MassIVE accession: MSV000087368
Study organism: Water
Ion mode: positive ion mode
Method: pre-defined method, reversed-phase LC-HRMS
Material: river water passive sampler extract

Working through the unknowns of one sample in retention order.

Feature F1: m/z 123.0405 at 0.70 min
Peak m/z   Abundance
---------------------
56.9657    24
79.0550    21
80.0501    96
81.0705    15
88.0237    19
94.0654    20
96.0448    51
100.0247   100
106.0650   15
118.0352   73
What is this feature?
No confident formula. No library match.

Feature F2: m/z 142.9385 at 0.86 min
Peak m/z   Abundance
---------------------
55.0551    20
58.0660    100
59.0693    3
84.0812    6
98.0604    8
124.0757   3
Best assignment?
No confident formula. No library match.

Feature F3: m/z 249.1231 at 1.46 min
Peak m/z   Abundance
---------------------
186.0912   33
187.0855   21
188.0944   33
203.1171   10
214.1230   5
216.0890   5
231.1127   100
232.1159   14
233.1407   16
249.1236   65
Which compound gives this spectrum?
C13H17N2O3+; most likely C13H16N2O3 as [M+H]+. No structure assigned. Confidence 0.82.
Peaks:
  186.0912 = C12H12NO+
  188.0944 = C11H12N2O+•
  231.1127 = C13H15N2O2+
  249.1236 = C13H17N2O3+ precursor

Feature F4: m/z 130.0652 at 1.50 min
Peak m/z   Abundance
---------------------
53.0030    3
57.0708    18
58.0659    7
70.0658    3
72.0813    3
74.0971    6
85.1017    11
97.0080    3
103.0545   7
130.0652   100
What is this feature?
Precursor loses HCN to 103.0545. By mass alone: 103.0545 C8H7+. No confident formula. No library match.

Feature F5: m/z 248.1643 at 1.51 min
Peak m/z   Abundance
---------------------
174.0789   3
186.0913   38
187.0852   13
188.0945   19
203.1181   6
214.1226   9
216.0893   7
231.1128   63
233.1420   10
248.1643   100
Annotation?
Ion formula C15H22NO2+; adduct and structure open. This scan alone may not settle the call.

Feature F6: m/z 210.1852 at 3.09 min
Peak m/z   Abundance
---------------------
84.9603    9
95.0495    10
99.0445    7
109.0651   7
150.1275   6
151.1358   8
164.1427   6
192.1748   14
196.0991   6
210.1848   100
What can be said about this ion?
Ion formula probably C13H24NO+. Confidence 0.70.
Peaks:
  95.0495 = C6H7O+
  109.0651 = C7H9O+
  150.1275 = C10H16N+
  164.1427 = C11H18N+
  192.1748 = C13H22N+
  210.1848 = C13H24NO+ precursor

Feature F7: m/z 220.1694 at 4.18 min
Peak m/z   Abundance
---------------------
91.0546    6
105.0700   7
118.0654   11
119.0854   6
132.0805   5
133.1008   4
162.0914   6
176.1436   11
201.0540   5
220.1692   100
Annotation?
C14H22NO+; most likely C14H21NO as [M+H]+. No structure assigned. Confidence 0.84.
Peaks:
  91.0546 = C7H7+
  105.0700 = C8H9+
  118.0654 = C8H8N+
  119.0854 = C9H11+
  132.0805 = C9H10N+
  133.1008 = C10H13+
  162.0914 = C10H12NO+
  176.1436 = C12H18N+
  220.1692 = C14H22NO+ precursor

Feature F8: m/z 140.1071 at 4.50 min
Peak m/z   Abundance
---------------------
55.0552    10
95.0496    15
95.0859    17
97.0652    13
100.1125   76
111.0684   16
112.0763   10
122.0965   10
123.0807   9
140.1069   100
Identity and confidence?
C8H14NO+; most likely C8H13NO as [M+H]+. No structure assigned. Confidence 0.75.
Peaks:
  55.0552 = C4H7+
  95.0496 = C6H7O+
  95.0859 = C7H11+
  97.0652 = C6H9O+
  112.0763 = C6H10NO+
  122.0965 = C8H12N+
  123.0807 = C8H11O+
  140.1069 = C8H14NO+ precursor

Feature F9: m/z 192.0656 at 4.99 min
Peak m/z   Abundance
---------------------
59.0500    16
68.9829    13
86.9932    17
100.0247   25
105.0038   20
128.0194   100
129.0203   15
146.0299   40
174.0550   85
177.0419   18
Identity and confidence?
Ion formula probably C10H10NO3+. Much of the strong signal is not assigned to this ion.

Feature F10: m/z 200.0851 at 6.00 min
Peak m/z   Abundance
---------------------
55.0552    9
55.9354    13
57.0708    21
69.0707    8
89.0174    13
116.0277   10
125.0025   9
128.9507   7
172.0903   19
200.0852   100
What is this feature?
C8H14N3OS+; most likely C8H13N3OS as [M+H]+. No structure assigned. Confidence 0.86.
Possible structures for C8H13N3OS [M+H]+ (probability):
  Metribuzin-desamino, CSc1nnc(C(C)(C)C)c(=O)[nH]1, p=0.21
  CN(C=O)c1nnc(C(C)(C)C)s1 (in silico), p=0.03
  something else, p=0.76
Peaks:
  55.0552 = C4H7+
  57.0708 = C4H9+
  69.0707 = C5H9+
  89.0174 = C2H5N2S+
  116.0277 = C3H6N3S+
  172.0903 = C7H14N3S+
  200.0852 = C8H14N3OS+ precursor

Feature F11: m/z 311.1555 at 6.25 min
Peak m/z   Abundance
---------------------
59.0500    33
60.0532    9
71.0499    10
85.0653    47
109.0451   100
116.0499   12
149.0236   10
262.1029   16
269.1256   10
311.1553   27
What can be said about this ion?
Tentatively N-desmethyl-citalopram, CNCCCC1(c2ccc(F)cc2)OCc2cc(C#N)ccc21 (C19H19FN2O, [M+H]+). Likely class: Benzene and substituted derivatives. Confidence 0.59.
Possible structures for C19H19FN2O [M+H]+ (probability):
  N-desmethyl-citalopram, CNCCCC1(c2ccc(F)cc2)OCc2cc(C#N)ccc21, p=0.59
  [C-]#[N+]c1ccc2c(c1)COC2(CCCNC)c1ccc(F)cc1, p=0.05
  something else, p=0.36
Peaks:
  59.0500 = C3H7O+
  71.0499 = C4H7O+
  85.0653 = C5H9O+
  109.0451 = C7H6F+
  116.0499 = C8H6N+
  262.1029 = C18H13FN+
  311.1553 = C19H20FN2O+ precursor

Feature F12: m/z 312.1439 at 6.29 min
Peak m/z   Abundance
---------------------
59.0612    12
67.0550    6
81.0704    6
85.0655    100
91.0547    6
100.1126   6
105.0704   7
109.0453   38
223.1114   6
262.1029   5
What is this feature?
C15H22NO6+; most likely C15H18O6 as [M+NH4]+. No structure assigned. Confidence 0.75.
Peaks:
  67.0550 = C5H7+
  81.0704 = C6H9+
  85.0655 = C5H9O+
  91.0547 = C7H7+
  105.0704 = C8H9+

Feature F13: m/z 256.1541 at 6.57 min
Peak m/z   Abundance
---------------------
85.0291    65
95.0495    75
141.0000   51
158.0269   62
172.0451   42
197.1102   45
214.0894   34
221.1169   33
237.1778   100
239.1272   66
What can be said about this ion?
C13H22NO4+; most likely C13H18O4 as [M+NH4]+. No structure assigned.

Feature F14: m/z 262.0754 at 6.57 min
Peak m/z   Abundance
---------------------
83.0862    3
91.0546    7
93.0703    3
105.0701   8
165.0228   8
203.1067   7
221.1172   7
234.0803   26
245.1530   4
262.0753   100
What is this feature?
Precursor loses CO to 234.0803. By mass alone: 105.0701 C8H9+, 93.0703 C7H9+, 91.0546 C7H7+, 83.0862 C6H11+. Possible markers: 91.0546 (benzyl or tropylium). No confident formula. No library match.

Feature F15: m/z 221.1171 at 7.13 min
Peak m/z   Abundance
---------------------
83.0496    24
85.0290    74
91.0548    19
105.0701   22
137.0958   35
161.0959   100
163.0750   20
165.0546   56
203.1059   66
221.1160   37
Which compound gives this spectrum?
C13H17O3+; most likely C13H16O3 as [M+H]+. No structure assigned. Confidence 0.83.
Peaks:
  83.0496 = C5H7O+
  85.0290 = C4H5O2+
  91.0548 = C7H7+
  105.0701 = C8H9+
  137.0958 = C9H13O+
  161.0959 = C11H13O+
  163.0750 = C10H11O2+
  165.0546 = C9H9O3+
  221.1160 = C13H17O3+ precursor

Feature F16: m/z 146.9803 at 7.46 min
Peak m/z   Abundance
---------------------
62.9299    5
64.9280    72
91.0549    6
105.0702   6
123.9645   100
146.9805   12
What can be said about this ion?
Likely inorganic or metal-containing ion. Confidence 0.80.

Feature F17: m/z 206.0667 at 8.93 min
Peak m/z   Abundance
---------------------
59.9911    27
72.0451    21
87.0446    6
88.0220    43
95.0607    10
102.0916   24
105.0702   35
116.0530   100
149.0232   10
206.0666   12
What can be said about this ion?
C8H16NOS2+; most likely C8H15NOS2 as [M+H]+. No structure assigned. Confidence 0.90.
Possible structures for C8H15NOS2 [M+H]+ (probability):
  oxiran-2-ylmethyl N,N-diethylcarbamodithioate, CCN(CC)C(=S)SCC1CO1, p=0.17
  2-oxopropyl N,N-diethylcarbamodithioate, CCN(CC)C(=S)SCC(C)=O, p=0.09
  something else, p=0.74
Peaks:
  59.9911 = CH2NS+
  72.0451 = C3H6NO+
  88.0220 = C3H6NS+
  102.0916 = C5H12NO+
  105.0702 = C8H9+
  116.0530 = C5H10NS+
  206.0666 = C8H16NOS2+ precursor

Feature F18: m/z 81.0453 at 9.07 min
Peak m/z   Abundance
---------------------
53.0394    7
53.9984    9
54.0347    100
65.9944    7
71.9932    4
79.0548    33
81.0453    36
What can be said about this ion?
Precursor loses HCN to 54.0347. No confident formula. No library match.

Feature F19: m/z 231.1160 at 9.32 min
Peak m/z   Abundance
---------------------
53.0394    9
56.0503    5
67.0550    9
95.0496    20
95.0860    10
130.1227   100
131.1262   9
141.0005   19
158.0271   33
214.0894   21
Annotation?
C10H19N2O2S+; most likely C10H18N2O2S as [M+H]+. No structure assigned. Confidence 0.78.
Peaks:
  53.0394 = C4H5+
  56.0503 = C3H6N+
  67.0550 = C5H7+
  95.0496 = C6H7O+
  95.0860 = C7H11+
  130.1227 = C7H16NO+
  158.0271 = C6H8NO2S+
  214.0894 = C10H16NO2S+

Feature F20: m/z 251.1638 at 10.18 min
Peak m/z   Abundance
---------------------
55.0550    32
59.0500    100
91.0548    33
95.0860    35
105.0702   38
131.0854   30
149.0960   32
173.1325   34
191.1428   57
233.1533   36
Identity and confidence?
C15H23O3+; most likely C15H22O3 as [M+H]+. No structure assigned. Confidence 0.78.
Peaks:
  55.0550 = C4H7+
  59.0500 = C3H7O+
  91.0548 = C7H7+
  95.0860 = C7H11+
  105.0702 = C8H9+
  131.0854 = C10H11+
  149.0960 = C10H13O+
  173.1325 = C13H17+
  191.1428 = C13H19O+
  233.1533 = C15H21O2+

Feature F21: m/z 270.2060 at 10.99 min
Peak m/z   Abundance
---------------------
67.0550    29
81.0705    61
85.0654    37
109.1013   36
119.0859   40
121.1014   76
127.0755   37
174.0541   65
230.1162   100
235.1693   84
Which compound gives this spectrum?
Ion formula C15H28NO3+; adduct and structure open. Confidence 1.00.
Peaks:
  67.0550 = C5H7+
  81.0705 = C6H9+
  85.0654 = C5H9O+
  109.1013 = C8H13+
  119.0859 = C9H11+
  121.1014 = C9H13+
  127.0755 = C7H11O2+
  235.1693 = C15H23O2+

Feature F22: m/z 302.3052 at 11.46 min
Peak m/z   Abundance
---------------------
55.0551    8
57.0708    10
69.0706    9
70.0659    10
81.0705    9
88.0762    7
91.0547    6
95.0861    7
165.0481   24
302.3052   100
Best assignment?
Ion formula probably C18H40NO2+. This spectrum alone may not be enough to confirm it. Confidence 0.69.
Peaks:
  55.0551 = C4H7+
  57.0708 = C4H9+
  69.0706 = C5H9+
  81.0705 = C6H9+
  95.0861 = C7H11+
  302.3052 = C18H40NO2+ precursor

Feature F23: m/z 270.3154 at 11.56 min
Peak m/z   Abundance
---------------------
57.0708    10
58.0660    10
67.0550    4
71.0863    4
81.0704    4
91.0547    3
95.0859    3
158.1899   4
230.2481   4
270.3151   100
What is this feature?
Ion formula probably C18H40N+. Confidence 0.69.
Peaks:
  57.0708 = C4H9+
  58.0660 = C3H8N+
  71.0863 = C5H11+
  158.1899 = C10H24N+
  270.3151 = C18H40N+ precursor

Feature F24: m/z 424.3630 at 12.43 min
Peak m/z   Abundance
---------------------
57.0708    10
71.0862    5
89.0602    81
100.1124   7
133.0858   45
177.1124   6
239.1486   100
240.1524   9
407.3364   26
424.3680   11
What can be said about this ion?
Likely Laureth-5, CCCCCCCCCCCCOCCOCCOCCOCCOCCO or a close isomer (C22H46O6, [M+NH4]+). Likely class: Organooxygen compounds. Confidence 0.76.
Possible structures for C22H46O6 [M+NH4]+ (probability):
  Laureth-5, CCCCCCCCCCCCOCCOCCOCCOCCOCCO, p=0.48
  CCCCCCCCCCC(C)OCCOCCOCCOCCOCCO, p=0.17
  CCCCCCCCCC(CC)OCCOCCOCCOCCOCCO, p=0.09
  CCCCCCCC(CCCC)OCCOCCOCCOCCOCCO, p=0.04
  something else, p=0.22
Peaks:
  57.0708 = C4H9+
  71.0862 = C5H11+
  239.1486 = C10H23O6+
  407.3364 = C22H47O6+
  424.3680 = C22H50NO6+ precursor

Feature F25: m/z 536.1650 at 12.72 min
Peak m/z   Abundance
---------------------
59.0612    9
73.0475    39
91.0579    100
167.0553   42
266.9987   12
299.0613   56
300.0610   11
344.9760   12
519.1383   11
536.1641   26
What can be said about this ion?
Likely siloxane background ion. Confidence 0.95.

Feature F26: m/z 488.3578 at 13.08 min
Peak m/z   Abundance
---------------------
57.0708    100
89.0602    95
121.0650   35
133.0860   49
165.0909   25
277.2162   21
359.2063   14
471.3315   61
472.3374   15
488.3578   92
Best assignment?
[M+NH4]+ of C26H46O7, probably CC(C)(C)CC(C)(C)c1ccc(OCCOCCOCCOCCOCCOCCO)cc1. Likely class: Benzene and substituted derivatives. Confidence 0.76.
Possible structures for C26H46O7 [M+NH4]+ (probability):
  CC(C)(C)CC(C)(C)c1ccc(OCCOCCOCCOCCOCCOCCO)cc1, p=0.76
  something else, p=0.24
Peaks:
  57.0708 = C4H9+ (*C(C)(C)C)
  121.0650 = C8H9O+
  165.0909 = C10H13O2+
  359.2063 = C18H31O7+ (*c1ccc(OCCOCCOCCOCCOCCOCCO)cc1)
  471.3315 = C26H47O7+
  488.3578 = C26H50NO7+ precursor

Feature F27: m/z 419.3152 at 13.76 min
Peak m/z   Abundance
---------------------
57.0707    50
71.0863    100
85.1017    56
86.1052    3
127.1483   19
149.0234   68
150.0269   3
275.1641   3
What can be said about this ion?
By mass alone: 127.1483 C9H19+, 85.1017 C6H13+. No confident formula. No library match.
